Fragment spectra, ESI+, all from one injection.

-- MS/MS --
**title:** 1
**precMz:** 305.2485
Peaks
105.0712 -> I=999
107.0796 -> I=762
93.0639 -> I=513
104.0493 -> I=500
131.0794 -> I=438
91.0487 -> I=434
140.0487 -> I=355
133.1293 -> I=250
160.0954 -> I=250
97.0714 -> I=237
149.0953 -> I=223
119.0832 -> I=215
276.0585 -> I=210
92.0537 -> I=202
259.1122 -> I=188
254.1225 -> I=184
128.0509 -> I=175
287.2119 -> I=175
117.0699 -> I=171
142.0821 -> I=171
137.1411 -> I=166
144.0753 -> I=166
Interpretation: Ion formula probably C20H33O2+. This scan alone may not settle the call. Some main peaks are unassigned, so the spectrum may be mixed. Elutes at 17.3 min.

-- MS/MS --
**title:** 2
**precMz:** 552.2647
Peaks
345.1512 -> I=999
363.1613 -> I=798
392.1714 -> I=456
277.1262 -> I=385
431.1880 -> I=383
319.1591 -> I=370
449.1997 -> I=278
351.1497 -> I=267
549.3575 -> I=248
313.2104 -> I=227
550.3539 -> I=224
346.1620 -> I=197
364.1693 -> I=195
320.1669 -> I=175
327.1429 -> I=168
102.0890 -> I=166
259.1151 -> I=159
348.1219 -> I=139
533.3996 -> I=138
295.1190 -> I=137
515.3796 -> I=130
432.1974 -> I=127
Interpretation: Candidate ion formulas, none certain: C24H42NO13+ (83% of fragment height). Elutes at 15.5 min.

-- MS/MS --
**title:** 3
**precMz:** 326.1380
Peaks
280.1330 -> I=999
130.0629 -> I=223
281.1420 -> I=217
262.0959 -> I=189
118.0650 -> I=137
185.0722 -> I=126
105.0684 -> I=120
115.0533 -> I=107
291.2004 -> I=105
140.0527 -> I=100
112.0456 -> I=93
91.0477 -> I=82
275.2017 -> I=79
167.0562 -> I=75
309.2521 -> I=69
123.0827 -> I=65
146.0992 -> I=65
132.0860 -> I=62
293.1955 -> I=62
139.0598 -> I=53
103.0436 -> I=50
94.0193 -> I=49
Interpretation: C19H20NO4+; most likely C19H19NO4 as [M+H]+. No structure assigned. Elutes at 15.3 min.
Assigned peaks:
  m/z 280.1330 C18H18NO2+ (loss of CH2O2)
  m/z 130.0629 C9H8N+
  m/z 118.0650 C8H8N+
  m/z 115.0533 C9H7+
  m/z 105.0684 C8H9+

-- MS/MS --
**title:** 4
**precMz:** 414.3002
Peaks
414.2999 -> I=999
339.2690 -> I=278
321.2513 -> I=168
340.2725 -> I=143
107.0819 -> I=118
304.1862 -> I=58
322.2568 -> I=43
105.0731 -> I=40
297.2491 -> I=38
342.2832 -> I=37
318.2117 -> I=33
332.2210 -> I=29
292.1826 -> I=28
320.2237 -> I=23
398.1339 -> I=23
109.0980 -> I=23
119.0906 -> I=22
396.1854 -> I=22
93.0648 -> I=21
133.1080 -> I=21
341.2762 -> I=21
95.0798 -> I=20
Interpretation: Ion formula probably C26H40NO3+. Likely class: Steroids and steroid derivatives. Elutes at 17.3 min.
Assigned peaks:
  m/z 414.2999 C26H40NO3+ precursor
  m/z 339.2690 C24H35O+ (loss of C2H5NO2)
  m/z 332.2210 C20H30NO3+ (loss of C6H10)
  m/z 320.2237 C19H30NO3+ (loss of C7H10)
  m/z 304.1862 C18H26NO3+

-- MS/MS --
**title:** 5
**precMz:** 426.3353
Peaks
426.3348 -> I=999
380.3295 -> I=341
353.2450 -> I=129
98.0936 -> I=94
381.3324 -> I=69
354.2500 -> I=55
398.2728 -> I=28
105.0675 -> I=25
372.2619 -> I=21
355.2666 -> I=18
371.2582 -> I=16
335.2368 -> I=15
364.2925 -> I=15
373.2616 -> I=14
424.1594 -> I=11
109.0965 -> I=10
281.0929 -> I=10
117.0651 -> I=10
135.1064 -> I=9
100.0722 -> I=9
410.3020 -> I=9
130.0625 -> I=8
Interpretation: Ion formula probably C28H44NO2+. Elutes at 16.0 min.
Assigned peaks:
  m/z 426.3348 C28H44NO2+ precursor
  m/z 380.3295 C27H42N+ (loss of CH2O2)
  m/z 353.2450 C24H33O2+ (loss of C4H11N)
  m/z 105.0675 C8H9+

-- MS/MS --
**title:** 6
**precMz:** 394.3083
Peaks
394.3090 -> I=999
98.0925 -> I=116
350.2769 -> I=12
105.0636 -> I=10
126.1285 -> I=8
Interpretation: Ion formula probably C27H40NO+. This scan alone may not settle the call. Elutes at 15.7 min.

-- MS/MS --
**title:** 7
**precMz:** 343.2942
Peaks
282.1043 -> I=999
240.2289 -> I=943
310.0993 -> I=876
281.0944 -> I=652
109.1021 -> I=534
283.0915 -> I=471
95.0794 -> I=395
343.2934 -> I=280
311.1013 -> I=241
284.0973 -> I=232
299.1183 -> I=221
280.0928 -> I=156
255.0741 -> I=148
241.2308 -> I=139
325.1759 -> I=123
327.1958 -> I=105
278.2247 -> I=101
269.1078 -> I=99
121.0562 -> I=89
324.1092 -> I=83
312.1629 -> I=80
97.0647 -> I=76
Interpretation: Ion formula probably C19H39N2O3+. This scan alone may not settle the call. Some main peaks are unassigned, so the spectrum may be mixed. Elutes at 16.0 min.

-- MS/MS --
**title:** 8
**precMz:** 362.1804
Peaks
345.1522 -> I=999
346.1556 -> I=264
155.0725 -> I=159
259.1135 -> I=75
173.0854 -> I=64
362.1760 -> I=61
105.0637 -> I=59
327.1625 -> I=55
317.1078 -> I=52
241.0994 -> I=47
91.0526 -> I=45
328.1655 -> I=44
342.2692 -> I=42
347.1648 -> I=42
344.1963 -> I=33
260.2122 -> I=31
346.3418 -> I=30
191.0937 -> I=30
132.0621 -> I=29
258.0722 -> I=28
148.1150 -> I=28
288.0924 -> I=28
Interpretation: Neutral losses: NH3 to 345.1522. Low-mass fragments fit 105.0637 C3H9N2O2+. Elutes at 16.1 min.

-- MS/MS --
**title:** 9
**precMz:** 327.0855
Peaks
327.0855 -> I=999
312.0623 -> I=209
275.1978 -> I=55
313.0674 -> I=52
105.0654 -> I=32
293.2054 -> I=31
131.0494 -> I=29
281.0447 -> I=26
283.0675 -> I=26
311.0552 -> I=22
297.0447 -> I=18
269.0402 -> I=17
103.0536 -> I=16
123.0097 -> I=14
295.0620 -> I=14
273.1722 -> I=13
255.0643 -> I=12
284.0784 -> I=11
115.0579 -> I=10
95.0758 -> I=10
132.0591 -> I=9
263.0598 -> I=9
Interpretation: Ion formula probably C18H15O6+. Elutes at 17.2 min.
Assigned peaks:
  m/z 327.0855 C18H15O6+ precursor
  m/z 311.0552 C17H11O6+ (loss of CH4)
  m/z 295.0620 C17H11O5+ (loss of CH4O)
  m/z 281.0447 C16H9O5+ (loss of C2H6O)
  m/z 269.0402 C15H9O5+ (loss of C3H6O)
  m/z 255.0643 C15H11O4+ (loss of C3H4O2)
  m/z 131.0494 C9H7O+
  m/z 103.0536 C8H7+

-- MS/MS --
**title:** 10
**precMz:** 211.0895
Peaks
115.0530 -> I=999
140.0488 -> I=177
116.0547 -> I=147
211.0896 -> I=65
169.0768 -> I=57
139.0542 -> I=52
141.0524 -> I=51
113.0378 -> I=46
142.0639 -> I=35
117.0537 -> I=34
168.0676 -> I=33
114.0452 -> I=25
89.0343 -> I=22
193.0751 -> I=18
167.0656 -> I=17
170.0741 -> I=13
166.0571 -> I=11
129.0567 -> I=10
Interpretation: Candidate ion formulas, none certain: C10H15N2OS+ (51% of fragment height); C12H16ClO+ (46% of fragment height). Elutes at 16.2 min.

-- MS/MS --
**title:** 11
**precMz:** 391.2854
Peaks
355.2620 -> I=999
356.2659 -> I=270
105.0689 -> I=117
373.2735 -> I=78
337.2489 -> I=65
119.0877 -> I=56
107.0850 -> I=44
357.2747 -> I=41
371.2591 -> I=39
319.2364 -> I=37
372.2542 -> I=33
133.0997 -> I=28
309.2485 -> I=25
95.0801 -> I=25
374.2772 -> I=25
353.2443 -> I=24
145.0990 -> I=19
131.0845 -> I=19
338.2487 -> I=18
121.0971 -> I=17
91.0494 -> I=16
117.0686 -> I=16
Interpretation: Likely cholic acid, CC(CCC(=O)O)C1CCC2C3C(O)CC4CC(O)CCC4(C)C3CC(O)C12C or a close isomer (C24H40O5, [M+H-H2O]+). Likely class: Steroids and steroid derivatives. Elutes at 16.4 min.
Candidates, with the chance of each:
  0.30 Apocholic acid, CC(CCC(=O)O)C1CCC2=C3CCC4CC(O)CCC4(C)C3CC(O)C21C as [M+H]+
  0.17 cholic acid, CC(CCC(=O)O)C1CCC2C3C(O)CC4CC(O)CCC4(C)C3CC(O)C12C as [M+H-H2O]+
  0.08 3a,7k-chenodeoxy-cholic-acid, CC(CCC(=O)O)C1CCC2C3C(=O)CC4CC(O)CCC4(C)C3CCC12C as [M+H]+
  0.06 3beta-Hydroxy-11-oxo-5beta-cholan-24-oic Acid, CC(CCC(=O)O)C1CCC2C3CCC4CC(O)CCC4(C)C3C(=O)CC12C as [M+H]+
  0.39 not listed
Assigned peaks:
  m/z 373.2735 C24H37O3+ (loss of H2O)
  m/z 355.2620 C24H35O2+ (loss of 2 H2O)
  m/z 337.2489 C24H33O+ (loss of 3 H2O)
  m/z 107.0850 C8H11+
  m/z 105.0689 C8H9+

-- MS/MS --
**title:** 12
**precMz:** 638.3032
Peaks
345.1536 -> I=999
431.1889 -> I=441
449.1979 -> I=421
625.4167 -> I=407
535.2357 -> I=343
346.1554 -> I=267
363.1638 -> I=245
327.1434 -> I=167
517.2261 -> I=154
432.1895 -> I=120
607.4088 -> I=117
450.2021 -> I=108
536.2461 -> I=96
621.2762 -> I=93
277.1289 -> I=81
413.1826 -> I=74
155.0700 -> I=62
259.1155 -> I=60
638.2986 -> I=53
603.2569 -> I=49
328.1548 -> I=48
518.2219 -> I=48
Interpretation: [M+NH4]+ of C28H44O15, probably CC(O)CC(=O)OC(C)CC(=O)OC(C)CC(=O)OC(C)CC(=O)OC(C)CC(=O)OC(C)CC(=O)OC(C)CC(=O)O. Elutes at 16.9 min.
Candidates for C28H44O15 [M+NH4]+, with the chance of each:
  0.72 CC(O)CC(=O)OC(C)CC(=O)OC(C)CC(=O)OC(C)CC(=O)OC(C)CC(=O)OC(C)CC(=O)OC(C)CC(=O)O
  0.28 not listed
Assigned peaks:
  m/z 638.2986 C28H48NO15+ precursor
  m/z 621.2762 C28H45O15+ (loss of NH3)
  m/z 603.2569 C28H43O14+ (loss of H2O + NH3)
  m/z 535.2357 C24H39O13+
  m/z 518.2219 C23H36NO12+
  m/z 517.2261 C24H37O12+
  m/z 449.1979 C20H33O11+
  m/z 431.1889 C20H31O10+
  m/z 413.1826 C20H29O9+
  m/z 363.1638 C16H27O9+
  m/z 345.1536 C16H25O8+
  m/z 327.1434 C16H23O7+
  m/z 277.1289 C12H21O7+
  m/z 259.1155 C12H19O6+
  m/z 155.0700 C8H11O3+

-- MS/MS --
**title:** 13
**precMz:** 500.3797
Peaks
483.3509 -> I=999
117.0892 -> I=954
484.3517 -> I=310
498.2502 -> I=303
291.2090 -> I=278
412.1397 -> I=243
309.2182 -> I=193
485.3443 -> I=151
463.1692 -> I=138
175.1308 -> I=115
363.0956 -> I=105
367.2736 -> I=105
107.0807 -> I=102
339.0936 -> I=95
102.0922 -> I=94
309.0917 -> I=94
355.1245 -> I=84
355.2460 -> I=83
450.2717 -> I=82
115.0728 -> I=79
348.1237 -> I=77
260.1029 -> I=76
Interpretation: Neutral losses: NH3 to 483.3509. Elutes at 15.9 min.

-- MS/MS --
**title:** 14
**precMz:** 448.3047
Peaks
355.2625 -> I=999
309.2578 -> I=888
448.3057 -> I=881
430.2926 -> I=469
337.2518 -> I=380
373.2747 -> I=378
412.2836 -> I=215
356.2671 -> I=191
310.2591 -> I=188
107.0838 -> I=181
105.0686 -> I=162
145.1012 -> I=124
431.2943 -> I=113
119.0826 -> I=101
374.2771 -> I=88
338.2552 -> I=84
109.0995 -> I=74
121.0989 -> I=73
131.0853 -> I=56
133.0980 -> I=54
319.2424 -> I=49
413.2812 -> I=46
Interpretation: C26H42NO5+; most likely C26H41NO5 as [M+H]+. No structure assigned. Likely class: Steroids and steroid derivatives. Elutes at 15.8 min.
Candidates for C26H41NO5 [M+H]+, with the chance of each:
  0.16 CC(CCC(=O)NCC(=O)O)C1CCC2C3CCC4CC(O)CCC4(C)C3CC(=O)C12C (in silico)
  0.84 not listed
Assigned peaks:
  m/z 448.3057 C26H42NO5+ precursor
  m/z 430.2926 C26H40NO4+ (loss of H2O)
  m/z 412.2836 C26H38NO3+ (loss of 2 H2O)
  m/z 373.2747 C24H37O3+ (loss of C2H5NO2)
  m/z 355.2625 C24H35O2+ (loss of C2H7NO3)
  m/z 337.2518 C24H33O+
  m/z 319.2424 C24H31+
  m/z 309.2578 C23H33+
  m/z 145.1012 C11H13+
  m/z 131.0853 C10H11+
  m/z 121.0989 C9H13+
  m/z 109.0995 C8H13+
  m/z 107.0838 C8H11+
  m/z 105.0686 C8H9+

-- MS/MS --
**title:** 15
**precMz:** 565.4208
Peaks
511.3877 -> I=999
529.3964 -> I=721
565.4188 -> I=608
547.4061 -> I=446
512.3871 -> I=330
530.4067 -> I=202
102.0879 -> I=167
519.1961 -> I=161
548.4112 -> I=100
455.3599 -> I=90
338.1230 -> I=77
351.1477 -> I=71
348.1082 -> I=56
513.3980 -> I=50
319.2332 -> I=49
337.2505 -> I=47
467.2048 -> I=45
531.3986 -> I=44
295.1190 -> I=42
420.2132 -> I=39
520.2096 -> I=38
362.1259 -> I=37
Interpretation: Neutral losses: H2O to 547.4061, 2 H2O to 529.3964, 3 H2O to 511.3877. Candidate ion formulas, none certain: C32H57N2O6+ (68% of fragment height). Elutes at 15.9 min.

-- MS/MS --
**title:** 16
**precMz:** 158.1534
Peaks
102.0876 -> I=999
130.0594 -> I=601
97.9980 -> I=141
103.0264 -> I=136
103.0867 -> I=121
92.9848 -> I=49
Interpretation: Ion formula probably C9H20NO+. This scan alone may not settle the call. Some main peaks are unassigned, so the spectrum may be mixed. Elutes at 16.3 min.

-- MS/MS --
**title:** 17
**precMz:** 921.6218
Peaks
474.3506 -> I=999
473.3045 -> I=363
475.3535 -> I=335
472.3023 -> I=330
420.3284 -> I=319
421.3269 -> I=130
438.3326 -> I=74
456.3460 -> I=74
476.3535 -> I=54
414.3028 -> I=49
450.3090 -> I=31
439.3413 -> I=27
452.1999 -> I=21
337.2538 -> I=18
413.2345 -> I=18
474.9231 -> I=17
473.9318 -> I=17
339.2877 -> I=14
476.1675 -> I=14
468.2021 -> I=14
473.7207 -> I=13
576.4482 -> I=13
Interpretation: Ion formula probably C52H86N2NaO10+. This scan alone may not settle the call. Elutes at 17.4 min.
Candidates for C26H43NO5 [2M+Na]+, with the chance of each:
  0.15 Glycoursodeoxycholic acid, CC(CCC(=O)NCC(=O)O)C1CCC2C3C(O)CC4CC(O)CCC4(C)C3CCC12C
  0.04 glycodeoxycholic acid, CC(CCC(=O)NCC(=O)O)C1CCC2C3CCC4CC(O)CCC4(C)C3CC(O)C12C
  0.81 not listed

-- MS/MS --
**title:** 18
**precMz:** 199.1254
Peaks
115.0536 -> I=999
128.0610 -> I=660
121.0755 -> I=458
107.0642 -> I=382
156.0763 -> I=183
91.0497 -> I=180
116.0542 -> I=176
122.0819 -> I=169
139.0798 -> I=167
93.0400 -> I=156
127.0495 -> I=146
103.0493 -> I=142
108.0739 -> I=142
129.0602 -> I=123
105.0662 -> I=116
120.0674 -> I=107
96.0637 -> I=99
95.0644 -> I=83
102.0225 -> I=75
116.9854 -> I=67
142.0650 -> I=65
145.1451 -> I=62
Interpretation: Candidate ion formulas, none certain: C13H15N2+ (39% of fragment height). Elutes at 15.8 min.

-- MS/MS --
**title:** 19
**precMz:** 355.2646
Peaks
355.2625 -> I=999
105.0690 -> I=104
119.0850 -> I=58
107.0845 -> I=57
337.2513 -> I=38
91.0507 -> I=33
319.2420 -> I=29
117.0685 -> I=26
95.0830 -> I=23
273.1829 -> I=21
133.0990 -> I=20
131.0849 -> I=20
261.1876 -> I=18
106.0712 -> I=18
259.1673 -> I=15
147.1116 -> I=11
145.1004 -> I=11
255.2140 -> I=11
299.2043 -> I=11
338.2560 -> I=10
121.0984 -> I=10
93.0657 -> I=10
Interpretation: Ion formula probably C24H35O2+. Elutes at 16.5 min.
Assigned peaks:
  m/z 355.2625 C24H35O2+ precursor
  m/z 337.2513 C24H33O+ (loss of H2O)
  m/z 319.2420 C24H31+ (loss of 2 H2O)
  m/z 273.1829 C18H25O2+ (loss of C6H10)
  m/z 259.1673 C17H23O2+ (loss of C7H12)
  m/z 145.1004 C11H13+
  m/z 133.0990 C10H13+
  m/z 131.0849 C10H11+
  m/z 119.0850 C9H11+
  m/z 117.0685 C9H9+
  m/z 107.0845 C8H11+
  m/z 105.0690 C8H9+

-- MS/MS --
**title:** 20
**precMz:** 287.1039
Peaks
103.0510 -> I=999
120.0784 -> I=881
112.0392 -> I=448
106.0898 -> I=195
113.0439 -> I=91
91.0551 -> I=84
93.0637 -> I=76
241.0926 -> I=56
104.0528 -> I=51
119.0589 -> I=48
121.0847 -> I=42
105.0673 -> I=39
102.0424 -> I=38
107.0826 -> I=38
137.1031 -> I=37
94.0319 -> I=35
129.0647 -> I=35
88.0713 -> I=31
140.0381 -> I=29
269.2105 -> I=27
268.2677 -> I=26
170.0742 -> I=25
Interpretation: Ion formula probably C15H15N2O4+. Likely class: Carboxylic acids and derivatives. Elutes at 15.8 min.
Candidates, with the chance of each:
  0.31 O=C(NC(Cc1ccccc1)C(=O)O)c1ncccc1O as [M+H]+
  0.06 O=C(CCc1cc(O)no1)NC(Cc1ccccc1)C(=O)O as [M+H-H2O]+
  0.63 not listed
Assigned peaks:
  m/z 119.0589 C7H7N2+
  m/z 112.0392 C5H6NO2+
  m/z 103.0510 C3H7N2O2+
  m/z 91.0551 C7H7+

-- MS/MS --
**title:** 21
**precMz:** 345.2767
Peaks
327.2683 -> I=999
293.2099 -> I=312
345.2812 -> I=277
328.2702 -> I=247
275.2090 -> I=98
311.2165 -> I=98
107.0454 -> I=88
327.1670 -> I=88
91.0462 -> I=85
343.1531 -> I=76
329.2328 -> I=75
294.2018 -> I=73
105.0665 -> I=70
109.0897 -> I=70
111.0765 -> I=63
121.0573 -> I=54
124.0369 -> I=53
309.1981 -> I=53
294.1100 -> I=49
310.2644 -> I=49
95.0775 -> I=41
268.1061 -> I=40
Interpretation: Ion formula C23H37O2+; adduct and structure open. This scan alone may not settle the call. Elutes at 15.4 min.
Candidates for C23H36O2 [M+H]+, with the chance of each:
  0.18 Dimepregnen, CC(=O)C1C(C)CC2C3CC(C)C4=CC(O)CCC4(C)C3CCC21C
  0.05 CC12CCC(O)CC1CCC1C2CCC23CCCC4(CO4)C2CCC13
  0.77 not listed
Assigned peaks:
  m/z 345.2812 C23H37O2+ precursor
  m/z 327.2683 C23H35O+ (loss of H2O)

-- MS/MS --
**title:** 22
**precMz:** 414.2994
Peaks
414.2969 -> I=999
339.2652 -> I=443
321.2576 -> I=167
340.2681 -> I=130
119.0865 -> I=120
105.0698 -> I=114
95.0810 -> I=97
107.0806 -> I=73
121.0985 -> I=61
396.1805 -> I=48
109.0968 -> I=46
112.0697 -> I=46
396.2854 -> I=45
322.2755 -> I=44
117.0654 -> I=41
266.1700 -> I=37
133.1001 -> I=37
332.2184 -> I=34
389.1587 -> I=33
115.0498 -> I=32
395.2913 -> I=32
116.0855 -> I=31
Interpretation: Ion formula probably C26H40NO3+. Possibly formed in the source. Elutes at 16.8 min.
Assigned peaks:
  m/z 414.2969 C26H40NO3+ precursor
  m/z 396.2854 C26H38NO2+ (loss of H2O)
  m/z 339.2652 C24H35O+ (loss of C2H5NO2)
  m/z 332.2184 C20H30NO3+ (loss of C6H10)
  m/z 322.2755 C20H36NO2+ (loss of C6H4O)
  m/z 321.2576 C24H33+ (loss of C2H7NO3)
  m/z 133.1001 C10H13+
  m/z 119.0865 C9H11+
  m/z 105.0698 C8H9+

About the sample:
Organism or sample type: Streptomyces fradiae
MS platform: micrOTOF-Q II
Insecticidal activity class: A
Medium: A1 liquid medium
Method: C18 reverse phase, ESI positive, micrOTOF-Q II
Material: bacterial culture extract
Extract: ethyl acetate
Data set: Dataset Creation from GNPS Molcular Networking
